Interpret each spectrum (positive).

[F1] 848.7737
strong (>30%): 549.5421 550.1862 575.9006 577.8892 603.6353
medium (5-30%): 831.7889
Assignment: Tentative composition C53H102NO6+. Some main peaks are unassigned, so the spectrum may be mixed. Elutes at 27.7 min.

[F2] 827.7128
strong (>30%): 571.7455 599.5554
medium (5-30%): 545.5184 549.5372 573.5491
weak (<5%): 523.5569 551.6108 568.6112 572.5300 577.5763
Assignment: The ion is C51H96NaO6+. A better scan would help confirm this. Some main peaks are unassigned, so the spectrum may be mixed. Elutes at 27.8 min.

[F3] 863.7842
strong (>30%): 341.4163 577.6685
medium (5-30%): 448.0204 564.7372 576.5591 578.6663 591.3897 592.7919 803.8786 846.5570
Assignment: Tentative composition C53H103N2O6+. Another ion of the same compound would help confirm this. Elutes at 27.8 min.

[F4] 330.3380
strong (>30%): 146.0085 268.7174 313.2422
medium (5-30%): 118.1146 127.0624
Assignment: The ion is C20H44NO2+. Some main peaks are unassigned, so the spectrum may be mixed. Elutes at 27.8 min.

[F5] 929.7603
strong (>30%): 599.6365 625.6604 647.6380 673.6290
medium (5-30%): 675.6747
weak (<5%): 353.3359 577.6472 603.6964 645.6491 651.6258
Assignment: Tentative composition C59H102NaO6+. Elutes at 27.7 min.
Fragment ions: m/z 647.6380 C43H83O3+ | m/z 673.6290 C46H82NaO+

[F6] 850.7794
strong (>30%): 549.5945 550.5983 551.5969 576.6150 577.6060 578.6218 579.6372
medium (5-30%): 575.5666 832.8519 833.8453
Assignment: Tentative composition C53H102NO6+. What was isolated is the M+2 isotope of that ion. Elutes at 27.8 min.

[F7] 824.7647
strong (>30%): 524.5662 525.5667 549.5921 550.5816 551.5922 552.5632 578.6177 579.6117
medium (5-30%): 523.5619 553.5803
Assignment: Tentative composition C51H100NO6+. What was isolated is the M+2 isotope of that ion. Elutes at 27.8 min.

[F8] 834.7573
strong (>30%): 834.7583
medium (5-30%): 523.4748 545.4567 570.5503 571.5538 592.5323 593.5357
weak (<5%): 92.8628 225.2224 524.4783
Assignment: Tentative composition C52H100NO6+. A better scan would help confirm this. Elutes at 27.7 min.

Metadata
Organism or sample type: Homo sapiens
MS platform: LTQ Orbitrap Velos
Preparation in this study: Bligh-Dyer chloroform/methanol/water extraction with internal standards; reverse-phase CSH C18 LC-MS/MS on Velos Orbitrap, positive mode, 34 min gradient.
Treatment: viral protein NSP12 plasmid
Time: 48 h
Strain: HEK293T
Material: cells
Data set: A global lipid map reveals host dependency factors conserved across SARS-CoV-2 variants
